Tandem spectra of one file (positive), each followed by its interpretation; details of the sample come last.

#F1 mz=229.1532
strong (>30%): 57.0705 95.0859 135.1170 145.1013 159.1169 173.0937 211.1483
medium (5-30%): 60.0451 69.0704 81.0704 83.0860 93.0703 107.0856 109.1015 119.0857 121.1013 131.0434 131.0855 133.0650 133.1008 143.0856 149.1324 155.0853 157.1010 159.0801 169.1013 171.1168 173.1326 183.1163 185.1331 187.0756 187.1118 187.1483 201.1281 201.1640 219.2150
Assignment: Small ions: 121.1013 C9H13+, 109.1015 C8H13+, 107.0856 C8H11+, 95.0859 C7H11+, 93.0703 C7H9+, 83.0860 C6H11+, 69.0704 C5H9+, 57.0705 C4H9+. Formula: undetermined. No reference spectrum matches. Elutes at 10.5 min.

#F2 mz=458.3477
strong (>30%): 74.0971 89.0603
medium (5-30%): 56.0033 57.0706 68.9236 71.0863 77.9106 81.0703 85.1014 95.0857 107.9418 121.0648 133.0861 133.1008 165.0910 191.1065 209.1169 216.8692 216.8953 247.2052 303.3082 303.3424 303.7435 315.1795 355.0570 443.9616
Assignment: Tentative composition C25H48NO6+. Estimated probability 0.57. Elutes at 10.4 min.
Peak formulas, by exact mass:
209.1169 = C12H17O3+
191.1065 = C12H15O2+
165.0910 = C10H13O2+
133.1008 = C10H13+
121.0648 = C8H9O+
95.0857 = C7H11+
85.1014 = C6H13+
81.0703 = C6H9+
71.0863 = C5H11+
57.0706 = C4H9+

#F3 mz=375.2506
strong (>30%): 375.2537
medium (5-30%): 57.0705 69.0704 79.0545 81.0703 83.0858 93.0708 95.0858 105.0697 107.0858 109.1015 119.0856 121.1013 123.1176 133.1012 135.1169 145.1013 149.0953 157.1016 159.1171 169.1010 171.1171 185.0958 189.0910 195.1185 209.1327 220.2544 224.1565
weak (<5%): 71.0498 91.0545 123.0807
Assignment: Tentative composition C21H36NaO4+. Estimated probability 0.54. Elutes at 10.4 min.
Peak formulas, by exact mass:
375.2537 = precursor
189.0910 = C12H13O2+
185.0958 = C13H13O+
171.1171 = C13H15+
169.1010 = C13H13+
159.1171 = C12H15+
157.1016 = C12H13+
145.1013 = C11H13+
135.1169 = C10H15+
133.1012 = C10H13+
123.1176 = C9H15+
123.0807 = C8H11O+
121.1013 = C9H13+
119.0856 = C9H11+
109.1015 = C8H13+
107.0858 = C8H11+
105.0697 = C8H9+
95.0858 = C7H11+
93.0708 = C7H9+
91.0545 = C7H7+
83.0858 = C6H11+
81.0703 = C6H9+
79.0545 = C6H7+
71.0498 = C4H7O+
69.0704 = C5H9+
57.0705 = C4H9+

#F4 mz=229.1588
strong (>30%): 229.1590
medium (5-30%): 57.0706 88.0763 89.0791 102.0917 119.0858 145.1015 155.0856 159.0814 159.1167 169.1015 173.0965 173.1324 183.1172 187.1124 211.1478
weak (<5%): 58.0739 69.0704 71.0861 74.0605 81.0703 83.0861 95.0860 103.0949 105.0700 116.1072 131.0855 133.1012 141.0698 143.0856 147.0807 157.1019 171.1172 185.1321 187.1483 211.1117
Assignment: Composition C16H21O+; not identified further. Estimated probability 1.00. Elutes at 10.3 min.
Peak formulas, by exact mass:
229.1590 = precursor
211.1478 = C16H19+ (loss of H2O)
187.1483 = C14H19+ (loss of C2H2O)
187.1124 = C13H15O+ (loss of C3H6)
185.1321 = C14H17+ (loss of C2H4O)
183.1172 = C14H15+ (loss of C2H6O)
173.1324 = C13H17+ (loss of C3H4O)
173.0965 = C12H13O+ (loss of C4H8)
171.1172 = C13H15+ (loss of C3H6O)
169.1015 = C13H13+ (loss of C3H8O)
159.1167 = C12H15+ (loss of C4H6O)
159.0814 = C11H11O+ (loss of C5H10)
157.1019 = C12H13+ (loss of C4H8O)
155.0856 = C12H11+ (loss of C4H10O)
147.0807 = C10H11O+ (loss of C6H10)
145.1015 = C11H13+ (loss of C5H8O)
143.0856 = C11H11+ (loss of C5H10O)
141.0698 = C11H9+ (loss of C5H12O)
133.1012 = C10H13+ (loss of C6H8O)
131.0855 = C10H11+ (loss of C6H10O)
119.0858 = C9H11+
105.0700 = C8H9+
95.0860 = C7H11+
83.0861 = C6H11+
81.0703 = C6H9+
71.0861 = C5H11+
69.0704 = C5H9+
57.0706 = C4H9+

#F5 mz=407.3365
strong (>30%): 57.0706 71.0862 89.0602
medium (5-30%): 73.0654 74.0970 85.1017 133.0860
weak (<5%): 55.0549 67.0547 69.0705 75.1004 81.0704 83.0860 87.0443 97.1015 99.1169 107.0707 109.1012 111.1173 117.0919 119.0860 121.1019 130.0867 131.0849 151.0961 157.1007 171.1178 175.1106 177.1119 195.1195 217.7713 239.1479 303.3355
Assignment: [M+H]+ of C22H46O6; probably Laureth-5, CCCCCCCCCCCCOCCOCCOCCOCCOCCO or a near isomer. Likely class: Organooxygen compounds. Estimated probability 0.80. Elutes at 10.5 min.
Peak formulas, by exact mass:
85.1017 = C6H13+
73.0654 = C4H9O+
71.0862 = C5H11+
57.0706 = C4H9+
Candidates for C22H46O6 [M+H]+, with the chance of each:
Laureth-5, CCCCCCCCCCCCOCCOCCOCCOCCOCCO: 80%
something else: 20%

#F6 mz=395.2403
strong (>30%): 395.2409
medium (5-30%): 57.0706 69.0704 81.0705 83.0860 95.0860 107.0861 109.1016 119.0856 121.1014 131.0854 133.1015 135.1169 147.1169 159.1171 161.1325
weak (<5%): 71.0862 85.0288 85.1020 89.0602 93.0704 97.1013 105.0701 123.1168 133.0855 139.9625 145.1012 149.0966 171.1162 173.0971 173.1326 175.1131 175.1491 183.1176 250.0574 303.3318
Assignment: Likely formula C20H36O6 ([M+Na]+, ion C20H36NaO6+). Estimated probability 0.75. Elutes at 10.5 min.
Peak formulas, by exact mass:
395.2409 = precursor
183.1176 = C14H15+
175.1491 = C13H19+
175.1131 = C12H15O+
173.1326 = C13H17+
173.0971 = C12H13O+
161.1325 = C12H17+
159.1171 = C12H15+
149.0966 = C10H13O+
147.1169 = C11H15+
145.1012 = C11H13+
135.1169 = C10H15+
133.1015 = C10H13+
133.0855 = C6H13O3+
131.0854 = C10H11+
123.1168 = C9H15+
121.1014 = C9H13+
119.0856 = C9H11+
109.1016 = C8H13+
107.0861 = C8H11+
105.0701 = C8H9+
97.1013 = C7H13+
95.0860 = C7H11+
93.0704 = C7H9+
89.0602 = C4H9O2+
85.1020 = C6H13+
85.0288 = C4H5O2+
83.0860 = C6H11+
81.0705 = C6H9+
71.0862 = C5H11+
69.0704 = C5H9+
57.0706 = C4H9+

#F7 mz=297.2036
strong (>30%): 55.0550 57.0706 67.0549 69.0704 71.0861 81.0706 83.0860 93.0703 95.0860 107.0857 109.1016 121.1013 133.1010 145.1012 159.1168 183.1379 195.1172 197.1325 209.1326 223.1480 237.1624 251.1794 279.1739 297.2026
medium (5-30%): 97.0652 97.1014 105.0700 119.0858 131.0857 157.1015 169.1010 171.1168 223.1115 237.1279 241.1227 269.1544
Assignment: Small ions: 97.1014 C7H13+, 97.0652 C6H9O+, 95.0860 C7H11+, 93.0703 C7H9+, 83.0860 C6H11+, 81.0706 C6H9+, 71.0861 C5H11+, 69.0704 C5H9+, 67.0549 C5H7+. Formula: undetermined. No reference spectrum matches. Elutes at 10.3 min.

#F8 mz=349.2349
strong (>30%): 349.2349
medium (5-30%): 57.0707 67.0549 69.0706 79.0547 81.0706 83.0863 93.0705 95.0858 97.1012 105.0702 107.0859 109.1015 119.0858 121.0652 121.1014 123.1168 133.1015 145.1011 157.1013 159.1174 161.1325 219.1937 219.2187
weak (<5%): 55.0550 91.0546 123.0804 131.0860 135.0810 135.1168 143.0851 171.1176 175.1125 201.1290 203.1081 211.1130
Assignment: Small ions: 145.1011 C11H13+, 135.1168 C10H15+, 135.0810 C9H11O+, 133.1015 C10H13+, 131.0860 C10H11+, 123.1168 C9H15+, 123.0804 C8H11O+, 121.1014 C9H13+, 121.0652 C8H9O+, 119.0858 C9H11+, 109.1015 C8H13+, 107.0859 C8H11+, 105.0702 C8H9+, 97.1012 C7H13+, 95.0858 C7H11+, 93.0705 C7H9+, 91.0546 C7H7+, 83.0863 C6H11+, 81.0706 C6H9+, 79.0547 C6H7+, 69.0706 C5H9+, 67.0549 C5H7+. Possible markers: 91.0546 (benzyl or tropylium). Formula: undetermined. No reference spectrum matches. Elutes at 10.3 min.

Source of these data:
Source given for the study: environmental samples
Acquired on: Q Exactive HF
Preparation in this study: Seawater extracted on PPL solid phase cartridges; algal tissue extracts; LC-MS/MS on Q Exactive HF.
Sample metadata: setting: kelp forest site 1; water position: Mid_water; material: seawater dissolved organic matter; extract: PPL solid phase extraction
Project: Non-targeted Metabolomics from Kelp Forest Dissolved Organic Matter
